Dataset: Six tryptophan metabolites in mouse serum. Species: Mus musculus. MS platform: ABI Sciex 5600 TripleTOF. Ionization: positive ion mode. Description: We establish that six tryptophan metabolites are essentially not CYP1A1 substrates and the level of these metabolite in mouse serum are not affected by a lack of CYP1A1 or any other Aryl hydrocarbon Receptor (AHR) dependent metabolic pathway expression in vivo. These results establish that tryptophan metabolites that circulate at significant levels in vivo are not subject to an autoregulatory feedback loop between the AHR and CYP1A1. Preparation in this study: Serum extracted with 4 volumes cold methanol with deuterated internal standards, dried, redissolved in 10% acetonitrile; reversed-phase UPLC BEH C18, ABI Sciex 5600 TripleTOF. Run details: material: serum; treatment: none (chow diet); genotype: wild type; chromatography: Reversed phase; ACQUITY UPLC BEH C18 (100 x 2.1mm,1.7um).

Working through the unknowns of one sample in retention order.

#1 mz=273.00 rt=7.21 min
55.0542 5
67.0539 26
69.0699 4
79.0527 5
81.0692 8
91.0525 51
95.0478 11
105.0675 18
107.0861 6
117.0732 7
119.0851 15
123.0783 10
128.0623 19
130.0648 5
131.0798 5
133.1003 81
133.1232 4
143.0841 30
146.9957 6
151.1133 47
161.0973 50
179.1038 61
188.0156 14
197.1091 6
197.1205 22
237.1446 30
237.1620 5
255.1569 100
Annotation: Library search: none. Formula: undetermined. Small ions: 67.0539 C5H7+.

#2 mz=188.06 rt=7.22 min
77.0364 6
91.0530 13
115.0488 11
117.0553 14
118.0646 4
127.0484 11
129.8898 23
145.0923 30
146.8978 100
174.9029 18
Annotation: Reads as inorganic or metal-containing ion. This scan alone may not settle the call. (p = 0.78)

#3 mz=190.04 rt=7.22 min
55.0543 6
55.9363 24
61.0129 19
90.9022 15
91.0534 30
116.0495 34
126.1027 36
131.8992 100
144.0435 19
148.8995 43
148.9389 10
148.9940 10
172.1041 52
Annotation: Reads as inorganic or metal-containing ion. This scan alone may not settle the call. (p = 0.78)

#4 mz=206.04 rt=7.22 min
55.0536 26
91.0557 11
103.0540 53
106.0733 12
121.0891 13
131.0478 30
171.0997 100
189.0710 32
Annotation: Reads as inorganic or metal-containing ion. This scan alone may not settle the call. (p = 0.78)

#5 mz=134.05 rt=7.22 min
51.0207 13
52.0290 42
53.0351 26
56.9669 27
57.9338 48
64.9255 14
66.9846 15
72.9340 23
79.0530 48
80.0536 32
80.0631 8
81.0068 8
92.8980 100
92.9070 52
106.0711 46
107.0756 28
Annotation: Reads as inorganic or metal-containing ion. This scan alone may not settle the call. (p = 0.78) The spectrum may be mixed.

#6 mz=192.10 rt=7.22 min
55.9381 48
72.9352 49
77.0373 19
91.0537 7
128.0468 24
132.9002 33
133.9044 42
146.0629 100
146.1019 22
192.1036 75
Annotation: Reads as inorganic or metal-containing ion. This scan alone may not settle the call. (p = 0.78)

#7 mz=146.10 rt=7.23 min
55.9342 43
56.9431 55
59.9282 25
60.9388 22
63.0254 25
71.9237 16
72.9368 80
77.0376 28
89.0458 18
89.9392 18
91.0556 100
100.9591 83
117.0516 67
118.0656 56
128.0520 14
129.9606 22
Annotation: Reads as inorganic or metal-containing ion. This scan alone may not settle the call. (p = 0.78)

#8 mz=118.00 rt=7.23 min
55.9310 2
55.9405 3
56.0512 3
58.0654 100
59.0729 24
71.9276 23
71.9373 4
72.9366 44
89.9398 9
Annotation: Reads as inorganic or metal-containing ion. This scan alone may not settle the call. (p = 0.78)

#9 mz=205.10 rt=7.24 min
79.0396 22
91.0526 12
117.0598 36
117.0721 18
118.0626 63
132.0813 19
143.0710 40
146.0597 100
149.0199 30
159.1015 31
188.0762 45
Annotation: Reads as inorganic or metal-containing ion. This scan alone may not settle the call. (p = 0.78)

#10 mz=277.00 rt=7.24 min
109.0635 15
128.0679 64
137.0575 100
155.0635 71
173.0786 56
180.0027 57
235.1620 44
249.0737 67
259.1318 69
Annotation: Reads as inorganic or metal-containing ion. This scan alone may not settle the call. (p = 0.78)

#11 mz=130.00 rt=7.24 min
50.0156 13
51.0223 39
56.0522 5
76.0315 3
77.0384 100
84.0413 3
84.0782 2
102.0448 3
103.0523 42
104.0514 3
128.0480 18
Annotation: Reads as inorganic or metal-containing ion. This scan alone may not settle the call. (p = 0.78)

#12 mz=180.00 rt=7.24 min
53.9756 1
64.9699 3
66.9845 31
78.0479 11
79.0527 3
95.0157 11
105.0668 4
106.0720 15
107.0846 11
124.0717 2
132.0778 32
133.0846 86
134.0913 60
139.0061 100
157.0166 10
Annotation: Reads as calcium adduct ion (CaC6H8N2S+). (p = 0.60)

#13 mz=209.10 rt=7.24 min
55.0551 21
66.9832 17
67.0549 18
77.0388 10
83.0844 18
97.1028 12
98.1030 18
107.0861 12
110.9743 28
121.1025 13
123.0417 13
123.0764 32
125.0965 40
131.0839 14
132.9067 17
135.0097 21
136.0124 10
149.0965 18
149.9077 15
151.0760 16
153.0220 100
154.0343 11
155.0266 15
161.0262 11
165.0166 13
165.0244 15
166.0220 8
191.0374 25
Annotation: Reads as inorganic or metal-containing ion. This scan alone may not settle the call. (p = 0.78) The spectrum may be mixed.

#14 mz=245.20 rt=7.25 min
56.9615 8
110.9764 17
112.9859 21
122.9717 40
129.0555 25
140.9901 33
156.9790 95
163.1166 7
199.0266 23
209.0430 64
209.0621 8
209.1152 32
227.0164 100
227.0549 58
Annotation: Reads as inorganic or metal-containing ion. This scan alone may not settle the call. (p = 0.78)

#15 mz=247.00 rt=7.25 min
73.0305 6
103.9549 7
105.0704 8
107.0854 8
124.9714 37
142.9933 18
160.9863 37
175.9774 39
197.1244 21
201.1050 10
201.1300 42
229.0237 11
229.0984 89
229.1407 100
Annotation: Reads as inorganic or metal-containing ion. This scan alone may not settle the call. (p = 0.78)

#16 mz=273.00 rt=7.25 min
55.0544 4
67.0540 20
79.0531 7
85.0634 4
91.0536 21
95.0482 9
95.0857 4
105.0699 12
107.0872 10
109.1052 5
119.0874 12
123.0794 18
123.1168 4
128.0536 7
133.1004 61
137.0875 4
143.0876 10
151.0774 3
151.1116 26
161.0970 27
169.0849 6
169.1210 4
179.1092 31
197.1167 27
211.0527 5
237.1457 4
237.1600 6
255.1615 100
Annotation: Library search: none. Formula: undetermined. Small ions: 67.0540 C5H7+.

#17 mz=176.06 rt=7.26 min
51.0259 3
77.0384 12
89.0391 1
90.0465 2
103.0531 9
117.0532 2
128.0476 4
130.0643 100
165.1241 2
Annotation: Reads as inorganic or metal-containing ion. This scan alone may not settle the call. (p = 0.78)

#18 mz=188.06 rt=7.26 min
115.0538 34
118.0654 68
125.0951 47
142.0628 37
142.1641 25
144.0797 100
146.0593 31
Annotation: Reads as inorganic or metal-containing ion. This scan alone may not settle the call. (p = 0.78)

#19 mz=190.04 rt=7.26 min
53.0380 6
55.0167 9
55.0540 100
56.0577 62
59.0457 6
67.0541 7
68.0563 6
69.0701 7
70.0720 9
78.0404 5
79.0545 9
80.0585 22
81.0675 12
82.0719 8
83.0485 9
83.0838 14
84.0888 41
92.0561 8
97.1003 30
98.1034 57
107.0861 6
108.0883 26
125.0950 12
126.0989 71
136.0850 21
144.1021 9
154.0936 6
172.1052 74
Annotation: Reads as inorganic or metal-containing ion. This scan alone may not settle the call. (p = 0.78)
